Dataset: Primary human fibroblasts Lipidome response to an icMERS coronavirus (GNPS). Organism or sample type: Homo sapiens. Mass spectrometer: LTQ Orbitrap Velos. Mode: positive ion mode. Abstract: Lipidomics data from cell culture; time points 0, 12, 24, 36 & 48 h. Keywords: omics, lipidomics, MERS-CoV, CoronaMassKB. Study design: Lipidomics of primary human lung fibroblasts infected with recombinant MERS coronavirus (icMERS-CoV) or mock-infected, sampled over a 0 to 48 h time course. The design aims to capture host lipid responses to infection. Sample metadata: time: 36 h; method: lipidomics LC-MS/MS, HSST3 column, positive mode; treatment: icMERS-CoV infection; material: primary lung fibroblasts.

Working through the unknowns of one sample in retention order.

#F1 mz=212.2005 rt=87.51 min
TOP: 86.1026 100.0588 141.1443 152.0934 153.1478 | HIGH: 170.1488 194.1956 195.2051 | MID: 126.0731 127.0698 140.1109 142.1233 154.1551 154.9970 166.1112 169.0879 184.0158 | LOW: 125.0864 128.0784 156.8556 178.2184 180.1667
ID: Tentative composition C13H26NO+. Some main peaks are unassigned, so the spectrum may be mixed.

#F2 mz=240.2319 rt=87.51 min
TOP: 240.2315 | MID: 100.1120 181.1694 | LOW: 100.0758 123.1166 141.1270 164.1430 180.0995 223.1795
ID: Tentative composition C15H30NO+.
Peaks:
  100.0758 C5H10NO+
  100.1120 C6H14N+
  123.1166 C9H15+
  141.1270 C9H17O+
  240.2315 precursor

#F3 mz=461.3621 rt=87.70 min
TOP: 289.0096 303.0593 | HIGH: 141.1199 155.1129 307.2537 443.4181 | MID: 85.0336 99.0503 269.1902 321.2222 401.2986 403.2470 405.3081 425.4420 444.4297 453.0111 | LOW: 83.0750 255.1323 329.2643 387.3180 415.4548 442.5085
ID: Tentative composition C29H49O4+. A better scan would help confirm this. Some main peaks are unassigned, so the spectrum may be mixed.

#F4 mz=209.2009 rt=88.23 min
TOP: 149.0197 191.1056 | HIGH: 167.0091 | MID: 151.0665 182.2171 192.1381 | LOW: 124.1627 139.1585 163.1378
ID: Composition C13H25N2+; not identified further. A better scan would help confirm this. Some main peaks are unassigned, so the spectrum may be mixed.

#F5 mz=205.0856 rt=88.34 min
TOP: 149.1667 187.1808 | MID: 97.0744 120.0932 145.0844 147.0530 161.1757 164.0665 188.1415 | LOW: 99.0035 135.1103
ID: Tentative composition C12H13O3+. A better scan would help confirm this. Some main peaks are unassigned, so the spectrum may be mixed.

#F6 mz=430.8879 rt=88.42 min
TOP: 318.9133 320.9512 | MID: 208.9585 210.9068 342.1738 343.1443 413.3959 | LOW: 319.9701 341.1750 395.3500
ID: Likely inorganic or metal-containing ion. A better scan would help confirm this.

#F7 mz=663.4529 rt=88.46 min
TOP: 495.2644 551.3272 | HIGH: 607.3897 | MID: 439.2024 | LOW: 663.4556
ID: Likely Tris(2,4-di-tert-butylphenyl)phosphate, CC(C)(C)c1ccc(OP(=O)(Oc2ccc(C(C)(C)C)cc2C(C)(C)C)Oc2ccc(C(C)(C)C)cc2C(C)(C)C)c(C(C)(C)C)c1 or a close isomer (C42H63O4P, [M+H]+). Class: Organic phosphoric acids and derivatives.
Ranked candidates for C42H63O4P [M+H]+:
  0.49 Tris(2,4-di-tert-butylphenyl)phosphate, CC(C)(C)c1ccc(OP(=O)(Oc2ccc(C(C)(C)C)cc2C(C)(C)C)Oc2ccc(C(C)(C)C)cc2C(C)(C)C)c(C(C)(C)C)c1
  0.04 tris(3,5-ditert-butylphenyl) phosphate, CC(C)(C)c1cc(OP(=O)(Oc2cc(C(C)(C)C)cc(C(C)(C)C)c2)Oc2cc(C(C)(C)C)cc(C(C)(C)C)c2)cc(C(C)(C)C)c1
  0.47 other
Peaks:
  439.2024 C26H32O4P+
  495.2644 C30H40O4P+
  551.3272 C34H48O4P+
  607.3897 C38H56O4P+
  663.4556 precursor

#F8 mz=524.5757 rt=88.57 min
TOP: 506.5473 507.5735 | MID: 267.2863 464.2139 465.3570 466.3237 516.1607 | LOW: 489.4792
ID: Tentative composition C35H74NO+.

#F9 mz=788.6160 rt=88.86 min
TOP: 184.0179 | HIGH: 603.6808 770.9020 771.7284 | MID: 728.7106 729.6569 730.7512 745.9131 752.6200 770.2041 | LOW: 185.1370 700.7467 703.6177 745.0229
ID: Tentative composition C44H87NO8P+. A better scan would help confirm this. Some main peaks are unassigned, so the spectrum may be mixed.

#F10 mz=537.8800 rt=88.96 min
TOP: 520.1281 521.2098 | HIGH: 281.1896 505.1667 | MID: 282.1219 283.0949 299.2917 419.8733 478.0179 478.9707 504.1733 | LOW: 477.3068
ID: Likely inorganic or metal-containing ion. A better scan would help confirm this.

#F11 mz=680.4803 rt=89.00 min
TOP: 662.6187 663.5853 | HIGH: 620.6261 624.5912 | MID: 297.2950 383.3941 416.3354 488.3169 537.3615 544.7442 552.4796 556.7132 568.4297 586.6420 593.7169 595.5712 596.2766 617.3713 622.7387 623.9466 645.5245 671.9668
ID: Tentative composition C42H67NO4P+. This ion alone may not settle the call. Some main peaks are unassigned, so the spectrum may be mixed.

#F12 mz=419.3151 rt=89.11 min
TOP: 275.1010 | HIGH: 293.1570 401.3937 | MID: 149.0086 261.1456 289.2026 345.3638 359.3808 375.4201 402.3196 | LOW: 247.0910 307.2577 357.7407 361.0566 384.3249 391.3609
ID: Tentative composition C26H43O4+. A better scan would help confirm this. Some main peaks are unassigned, so the spectrum may be mixed.

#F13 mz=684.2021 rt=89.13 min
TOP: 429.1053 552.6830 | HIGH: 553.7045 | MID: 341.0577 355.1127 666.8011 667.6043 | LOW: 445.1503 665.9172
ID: Likely siloxane background ion. A better scan would help confirm this.

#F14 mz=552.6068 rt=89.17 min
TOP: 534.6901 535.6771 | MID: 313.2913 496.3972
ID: Tentative composition C37H78NO+.

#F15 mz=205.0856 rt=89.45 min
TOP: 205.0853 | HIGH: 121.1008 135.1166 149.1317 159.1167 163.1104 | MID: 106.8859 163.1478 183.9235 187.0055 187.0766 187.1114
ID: Tentative composition C12H13O3+. This spectrum alone may not be enough to confirm it.

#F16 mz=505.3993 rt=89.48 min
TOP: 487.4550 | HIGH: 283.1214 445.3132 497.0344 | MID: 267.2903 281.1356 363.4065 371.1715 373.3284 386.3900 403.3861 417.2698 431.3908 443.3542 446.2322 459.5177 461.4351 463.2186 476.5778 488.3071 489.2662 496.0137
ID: Tentative composition C30H53N2O4+. A better scan would help confirm this. Some main peaks are unassigned, so the spectrum may be mixed.

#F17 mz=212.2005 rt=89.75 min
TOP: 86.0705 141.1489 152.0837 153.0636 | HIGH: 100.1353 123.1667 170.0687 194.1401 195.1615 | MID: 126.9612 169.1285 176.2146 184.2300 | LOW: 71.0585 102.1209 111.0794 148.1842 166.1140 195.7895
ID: Tentative composition C13H26NO+. Some main peaks are unassigned, so the spectrum may be mixed.

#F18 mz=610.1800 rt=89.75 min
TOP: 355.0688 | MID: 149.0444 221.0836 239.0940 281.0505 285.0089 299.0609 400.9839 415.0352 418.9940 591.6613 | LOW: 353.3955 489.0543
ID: Likely siloxane background ion. A better scan would help confirm this.

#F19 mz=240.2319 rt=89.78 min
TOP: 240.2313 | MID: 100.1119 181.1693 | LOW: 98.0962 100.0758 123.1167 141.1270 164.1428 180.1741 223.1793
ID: Tentative composition C15H30NO+.
Peaks:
  98.0962 C6H12N+
  100.1119 C6H14N+
  123.1167 C9H15+
  141.1270 C9H17O+
  240.2313 precursor

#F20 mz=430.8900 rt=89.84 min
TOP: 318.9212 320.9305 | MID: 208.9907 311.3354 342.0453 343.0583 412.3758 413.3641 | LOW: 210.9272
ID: Likely inorganic or metal-containing ion. A better scan would help confirm this.

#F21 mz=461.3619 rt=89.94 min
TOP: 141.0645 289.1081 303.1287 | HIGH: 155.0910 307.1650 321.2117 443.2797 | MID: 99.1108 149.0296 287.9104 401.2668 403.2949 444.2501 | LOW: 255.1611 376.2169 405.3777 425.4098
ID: Composition C29H49O4+; not identified further. A better scan would help confirm this. Some main peaks are unassigned, so the spectrum may be mixed.

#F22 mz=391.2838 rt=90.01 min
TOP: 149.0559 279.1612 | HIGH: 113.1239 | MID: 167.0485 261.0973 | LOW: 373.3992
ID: Likely siloxane background ion. A better scan would help confirm this.

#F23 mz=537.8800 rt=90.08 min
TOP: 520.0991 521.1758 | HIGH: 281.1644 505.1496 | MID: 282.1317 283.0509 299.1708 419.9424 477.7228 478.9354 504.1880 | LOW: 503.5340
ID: Likely inorganic or metal-containing ion. A better scan would help confirm this.
